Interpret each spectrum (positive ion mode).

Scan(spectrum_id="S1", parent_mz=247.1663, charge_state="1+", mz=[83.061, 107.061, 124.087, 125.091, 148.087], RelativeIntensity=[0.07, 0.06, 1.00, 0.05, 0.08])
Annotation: Ion formula probably C12H19N6+. Confidence 0.74. Retention 787 s. Collision energy 55.

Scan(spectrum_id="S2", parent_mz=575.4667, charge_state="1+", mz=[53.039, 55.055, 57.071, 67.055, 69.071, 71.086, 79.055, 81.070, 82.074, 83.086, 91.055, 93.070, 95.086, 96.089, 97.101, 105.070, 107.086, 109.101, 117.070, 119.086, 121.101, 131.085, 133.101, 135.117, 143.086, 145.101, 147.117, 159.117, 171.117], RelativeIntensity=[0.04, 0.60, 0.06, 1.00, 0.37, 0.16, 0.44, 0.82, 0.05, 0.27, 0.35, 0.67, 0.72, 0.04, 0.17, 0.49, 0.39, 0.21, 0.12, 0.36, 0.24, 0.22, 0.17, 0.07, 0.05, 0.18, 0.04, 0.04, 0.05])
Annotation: Ion formula probably C36H63O5+. Confidence 0.88. Retention 781 s. Collision energy 55.

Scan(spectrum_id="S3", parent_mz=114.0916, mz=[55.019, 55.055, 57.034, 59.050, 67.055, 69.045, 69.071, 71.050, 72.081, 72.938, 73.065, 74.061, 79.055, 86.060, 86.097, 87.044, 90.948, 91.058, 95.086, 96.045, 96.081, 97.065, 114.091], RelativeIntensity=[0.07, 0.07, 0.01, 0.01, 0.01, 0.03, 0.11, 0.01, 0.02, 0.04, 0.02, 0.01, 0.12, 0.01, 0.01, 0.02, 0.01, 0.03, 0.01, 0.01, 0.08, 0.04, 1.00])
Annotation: [M+H]+ of C6H11NO; best candidate, uncertain: Caprolactam, OC1=NCCCCC1. Confidence 0.69. Retention 788 s. Collision energy 55.
Possible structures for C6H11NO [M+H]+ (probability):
- 69% Caprolactam, OC1=NCCCCC1
- 7% Cyclohexanone oxime, ON=C1CCCCC1
- 24% other

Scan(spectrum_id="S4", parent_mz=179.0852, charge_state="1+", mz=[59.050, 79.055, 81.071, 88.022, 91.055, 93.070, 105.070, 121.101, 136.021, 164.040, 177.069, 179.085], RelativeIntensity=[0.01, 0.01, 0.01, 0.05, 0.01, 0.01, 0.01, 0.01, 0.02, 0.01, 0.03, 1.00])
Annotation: Ion formula probably C14H11+. Possibly formed in the source. Retention 775 s. Collision energy 55.

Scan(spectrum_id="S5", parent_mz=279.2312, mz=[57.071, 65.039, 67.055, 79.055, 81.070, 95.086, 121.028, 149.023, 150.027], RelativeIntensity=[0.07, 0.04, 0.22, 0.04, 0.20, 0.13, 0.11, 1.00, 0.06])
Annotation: Composition C18H31O2+; not identified further. Some main peaks are unassigned, so the spectrum may be mixed. The spectrum may be mixed. Retention 771 s. Collision energy 55.

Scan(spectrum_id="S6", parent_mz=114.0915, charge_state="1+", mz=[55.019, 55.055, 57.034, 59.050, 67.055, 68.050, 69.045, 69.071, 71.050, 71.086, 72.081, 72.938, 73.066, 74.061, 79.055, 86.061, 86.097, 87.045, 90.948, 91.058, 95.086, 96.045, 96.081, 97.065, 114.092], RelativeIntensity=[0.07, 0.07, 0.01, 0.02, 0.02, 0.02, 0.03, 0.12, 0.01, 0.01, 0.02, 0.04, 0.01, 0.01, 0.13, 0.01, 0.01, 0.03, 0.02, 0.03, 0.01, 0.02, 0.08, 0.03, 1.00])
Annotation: [M+H]+ of C6H11NO; best candidate, uncertain: Caprolactam, OC1=NCCCCC1. Confidence 0.69. Retention 769 s. Collision energy 55.
Possible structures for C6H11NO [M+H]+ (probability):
- 69% Caprolactam, OC1=NCCCCC1
- 7% Cyclohexanone oxime, ON=C1CCCCC1
- 24% other

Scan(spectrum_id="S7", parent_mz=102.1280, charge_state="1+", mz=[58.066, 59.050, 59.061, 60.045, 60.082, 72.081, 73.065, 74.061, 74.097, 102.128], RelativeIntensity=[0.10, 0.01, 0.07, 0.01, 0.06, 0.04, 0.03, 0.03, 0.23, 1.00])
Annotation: [M+H]+ of C6H15N, probably Triethylamine, CCN(CC)CC. Class: Organonitrogen compounds. Confidence 0.79. Retention 772 s. Collision energy 55.
Possible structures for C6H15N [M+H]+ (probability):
- 79% Triethylamine, CCN(CC)CC
- 21% other

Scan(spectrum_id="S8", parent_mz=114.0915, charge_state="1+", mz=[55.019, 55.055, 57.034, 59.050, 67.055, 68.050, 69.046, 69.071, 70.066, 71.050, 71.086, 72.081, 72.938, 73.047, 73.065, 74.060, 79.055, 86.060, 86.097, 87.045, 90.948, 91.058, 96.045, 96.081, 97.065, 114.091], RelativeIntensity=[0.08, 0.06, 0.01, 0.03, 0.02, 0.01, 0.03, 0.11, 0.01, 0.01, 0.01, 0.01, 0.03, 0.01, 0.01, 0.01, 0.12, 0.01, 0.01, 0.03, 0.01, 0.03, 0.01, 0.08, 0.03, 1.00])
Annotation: [M+H]+ of C6H11NO; best candidate, uncertain: Caprolactam, OC1=NCCCCC1. Confidence 0.69. Retention 779 s. Collision energy 55.
Possible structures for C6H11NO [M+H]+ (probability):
- 69% Caprolactam, OC1=NCCCCC1
- 7% Cyclohexanone oxime, ON=C1CCCCC1
- 24% other

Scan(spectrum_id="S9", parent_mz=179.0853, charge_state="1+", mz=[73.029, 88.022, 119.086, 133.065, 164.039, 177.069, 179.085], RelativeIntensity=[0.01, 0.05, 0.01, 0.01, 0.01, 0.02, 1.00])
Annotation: Composition C14H11+; not identified further. This scan alone may not settle the call. Retention 784 s. Collision energy 55.

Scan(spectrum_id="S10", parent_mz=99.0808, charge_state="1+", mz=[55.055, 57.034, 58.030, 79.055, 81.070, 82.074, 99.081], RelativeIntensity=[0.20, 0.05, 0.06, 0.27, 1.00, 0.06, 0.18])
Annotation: C6H11O+; most likely C6H10O as [M+H]+. No structure assigned. Confidence 0.78. Retention 780 s. Collision energy 55.
Possible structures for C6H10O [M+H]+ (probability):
- 25% Cyclohexanone, O=C1CCCCC1
- 8% 3-methylcyclopentanone, CC1CCC(=O)C1
- 7% 4-hexen-3-one, CC=CC(=O)CC
- 60% other

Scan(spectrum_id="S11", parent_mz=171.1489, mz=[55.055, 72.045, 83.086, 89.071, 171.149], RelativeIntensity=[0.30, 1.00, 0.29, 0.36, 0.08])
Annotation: C9H19N2O+; most likely C9H18N2O as [M+H]+. No structure assigned. Confidence 0.89. Retention 787 s. Collision energy 55.
Possible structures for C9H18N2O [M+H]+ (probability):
- 28% 3-Cyclohexyl-1,1-dimethylurea, CN(C)C(=O)NC1CCCCC1
- 72% other

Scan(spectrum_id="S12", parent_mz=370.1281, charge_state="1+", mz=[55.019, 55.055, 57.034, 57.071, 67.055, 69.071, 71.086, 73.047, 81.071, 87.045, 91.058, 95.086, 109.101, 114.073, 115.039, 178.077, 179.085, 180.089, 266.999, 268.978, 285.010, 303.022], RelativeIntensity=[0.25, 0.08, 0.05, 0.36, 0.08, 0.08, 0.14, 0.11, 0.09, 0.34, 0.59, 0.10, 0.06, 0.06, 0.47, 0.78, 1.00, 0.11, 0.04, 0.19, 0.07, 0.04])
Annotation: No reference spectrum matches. No formula scored well. By mass alone: 115.039 C5H7O3+, 109.101 C8H13+, 95.086 C7H11+, 87.045 C4H7O2+. Retention 771 s. Collision energy 55.

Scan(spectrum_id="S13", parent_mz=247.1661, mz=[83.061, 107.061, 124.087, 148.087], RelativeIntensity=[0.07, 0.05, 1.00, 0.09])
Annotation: Ion formula probably C12H19N6+. Confidence 0.74. Retention 775 s. Collision energy 55.

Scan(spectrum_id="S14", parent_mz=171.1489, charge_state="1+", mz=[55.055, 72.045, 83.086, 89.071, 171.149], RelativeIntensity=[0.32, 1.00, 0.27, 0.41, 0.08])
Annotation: C9H19N2O+; most likely C9H18N2O as [M+H]+. No structure assigned. Confidence 0.89. Retention 777 s. Collision energy 55.
Possible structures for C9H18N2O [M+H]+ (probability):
- 28% 3-Cyclohexyl-1,1-dimethylurea, CN(C)C(=O)NC1CCCCC1
- 72% other

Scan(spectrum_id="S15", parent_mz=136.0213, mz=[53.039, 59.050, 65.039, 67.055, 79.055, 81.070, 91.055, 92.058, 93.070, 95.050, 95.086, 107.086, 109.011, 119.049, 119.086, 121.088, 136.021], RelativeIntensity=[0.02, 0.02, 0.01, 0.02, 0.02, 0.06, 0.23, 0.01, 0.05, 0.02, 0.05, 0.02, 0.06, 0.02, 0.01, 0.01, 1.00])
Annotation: Ion formula probably C7H6NS+. Retention 780 s. Collision energy 55.

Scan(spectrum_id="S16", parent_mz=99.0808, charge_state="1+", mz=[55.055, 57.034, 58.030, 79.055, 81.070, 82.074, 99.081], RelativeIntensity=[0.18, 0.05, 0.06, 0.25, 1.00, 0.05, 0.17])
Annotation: C6H11O+; most likely C6H10O as [M+H]+. No structure assigned. Confidence 0.78. Retention 789 s. Collision energy 55.
Possible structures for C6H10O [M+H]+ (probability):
- 25% Cyclohexanone, O=C1CCCCC1
- 8% 3-methylcyclopentanone, CC1CCC(=O)C1
- 7% 4-hexen-3-one, CC=CC(=O)CC
- 60% other

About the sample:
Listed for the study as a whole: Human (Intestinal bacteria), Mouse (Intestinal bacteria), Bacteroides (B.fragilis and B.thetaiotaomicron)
Acquired on: Thermo Q-Exactive HF
Material: microbial cells
Method: Fmoc-derivatization-LC-HRMS
Treatment: 13C-labelled inulin tracer
Time: 24 h
Sample: sample source: Human feces
Data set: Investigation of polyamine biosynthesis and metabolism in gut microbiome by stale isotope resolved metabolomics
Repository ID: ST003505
